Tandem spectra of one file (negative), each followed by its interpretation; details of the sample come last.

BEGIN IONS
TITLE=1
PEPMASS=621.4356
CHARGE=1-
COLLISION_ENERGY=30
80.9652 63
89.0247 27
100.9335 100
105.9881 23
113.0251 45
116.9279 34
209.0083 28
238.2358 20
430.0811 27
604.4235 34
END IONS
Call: Best ion formula, uncertain: C36H61O8-. Much of the strong signal is not assigned to this ion. tR 386 s.

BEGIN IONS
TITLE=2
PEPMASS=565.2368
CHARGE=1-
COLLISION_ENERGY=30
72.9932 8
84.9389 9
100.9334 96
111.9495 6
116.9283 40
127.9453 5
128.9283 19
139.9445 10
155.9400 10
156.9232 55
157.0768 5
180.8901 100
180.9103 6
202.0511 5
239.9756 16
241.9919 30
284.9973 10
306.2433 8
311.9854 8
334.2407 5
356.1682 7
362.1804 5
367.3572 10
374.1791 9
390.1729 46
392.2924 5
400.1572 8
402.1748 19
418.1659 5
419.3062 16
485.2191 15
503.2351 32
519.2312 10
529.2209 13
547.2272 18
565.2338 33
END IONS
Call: Mass differences fit H2O to 547.2272, CH2O2 to 519.2312. tR 386 s.

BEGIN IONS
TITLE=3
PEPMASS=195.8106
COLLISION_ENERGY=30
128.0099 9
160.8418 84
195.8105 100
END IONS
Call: Likely inorganic or metal-containing ion. This scan alone may not settle the call. Estimated probability 0.78. tR 387 s.

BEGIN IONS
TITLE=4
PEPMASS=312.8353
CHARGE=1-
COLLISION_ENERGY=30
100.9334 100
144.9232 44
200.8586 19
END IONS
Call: Likely inorganic or metal-containing ion. Estimated probability 0.80. tR 387 s.

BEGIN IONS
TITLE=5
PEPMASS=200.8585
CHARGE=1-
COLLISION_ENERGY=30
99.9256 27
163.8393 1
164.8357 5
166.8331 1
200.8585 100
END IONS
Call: Likely inorganic or metal-containing ion. Estimated probability 0.80. tR 388 s.

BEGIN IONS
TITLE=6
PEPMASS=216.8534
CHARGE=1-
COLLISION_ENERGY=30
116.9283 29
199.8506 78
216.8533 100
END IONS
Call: Likely inorganic or metal-containing ion. Estimated probability 0.80. tR 388 s.

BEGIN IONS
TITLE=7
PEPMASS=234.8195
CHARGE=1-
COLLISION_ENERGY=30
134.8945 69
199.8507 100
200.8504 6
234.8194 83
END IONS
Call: Likely inorganic or metal-containing ion. Estimated probability 0.80. tR 388 s.

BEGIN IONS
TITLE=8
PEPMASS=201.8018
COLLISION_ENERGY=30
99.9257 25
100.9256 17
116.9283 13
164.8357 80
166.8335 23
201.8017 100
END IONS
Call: Likely inorganic or metal-containing ion. Estimated probability 0.80. tR 388 s.

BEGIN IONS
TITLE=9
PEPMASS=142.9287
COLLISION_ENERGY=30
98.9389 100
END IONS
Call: Likely inorganic or metal-containing ion. This scan alone may not settle the call. Estimated probability 0.78. tR 389 s.

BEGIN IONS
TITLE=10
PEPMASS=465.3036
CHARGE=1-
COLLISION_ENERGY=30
96.9599 8 HO4S-
116.9282 1
465.3033 100 precursor
END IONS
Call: Likely cholesterol sulfate, CC(C)CCCC(C)C1CCC2C3CC=C4CC(OS(=O)(=O)O)CCC4(C)C3CCC12C or a close isomer (C27H46O4S, [M-H]-). Class: Steroids and steroid derivatives. Estimated probability 0.81. tR 389 s.
Ranked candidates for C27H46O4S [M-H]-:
  cholesterol sulfate, CC(C)CCCC(C)C1CCC2C3CC=C4CC(OS(=O)(=O)O)CCC4(C)C3CCC12C (0.44)
  CC(CCC(C)(C)C)C1CCC2C3CC=C4CC(OS(=O)(=O)O)CCC4(C)C3CCC12C (0.06)
  CC(C)CCCC(C)C1CC2C3CC=C4CC(OS(=O)(=O)O)CCC4(C)C3CCC2(C)C1 (0.03)
  other (0.47)

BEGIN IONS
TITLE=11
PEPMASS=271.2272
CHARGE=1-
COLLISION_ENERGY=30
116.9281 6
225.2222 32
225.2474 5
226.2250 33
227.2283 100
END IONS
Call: Ion formula C16H31O3-; adduct and structure open. Much of the strong signal is not assigned to this ion. tR 389 s.

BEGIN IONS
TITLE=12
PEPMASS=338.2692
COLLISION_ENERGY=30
74.0246 100 C2H4NO2-
271.2273 32 C16H31O3- loss of C4H5N
294.2800 7 C19H36NO- loss of CO2
338.2693 81 precursor
END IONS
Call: Likely formula C20H37NO3 ([M-H]-, ion C20H36NO3-). Class: Carboxylic acids and derivatives. Estimated probability 0.99. tR 390 s.

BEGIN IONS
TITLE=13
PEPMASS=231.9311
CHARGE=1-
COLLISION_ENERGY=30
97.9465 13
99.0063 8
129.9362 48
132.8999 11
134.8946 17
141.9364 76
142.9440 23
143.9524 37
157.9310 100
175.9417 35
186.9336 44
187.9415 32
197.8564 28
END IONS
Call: Likely inorganic or metal-containing ion. Estimated probability 0.80. tR 390 s.

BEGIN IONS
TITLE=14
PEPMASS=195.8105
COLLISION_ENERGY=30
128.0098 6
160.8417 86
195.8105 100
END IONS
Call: Likely inorganic or metal-containing ion. This scan alone may not settle the call. Estimated probability 0.78. tR 391 s.

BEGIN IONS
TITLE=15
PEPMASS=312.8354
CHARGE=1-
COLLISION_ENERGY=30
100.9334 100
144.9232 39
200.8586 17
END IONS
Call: Likely inorganic or metal-containing ion. Estimated probability 0.80. tR 392 s.

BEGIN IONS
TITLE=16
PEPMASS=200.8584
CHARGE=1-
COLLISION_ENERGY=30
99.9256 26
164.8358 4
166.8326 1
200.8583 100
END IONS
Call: Likely inorganic or metal-containing ion. Estimated probability 0.80. tR 392 s.

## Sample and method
Organism: Mus musculus
Mass spectrometer: Thermo Orbitrap Exploris 120
This injection: extract: 80% methanol-water; time: 8 weeks; material: ileal contents; treatment: sodium fluoride (gavage); strain: C57BL/6J; dose: 24 mg/kg
Project: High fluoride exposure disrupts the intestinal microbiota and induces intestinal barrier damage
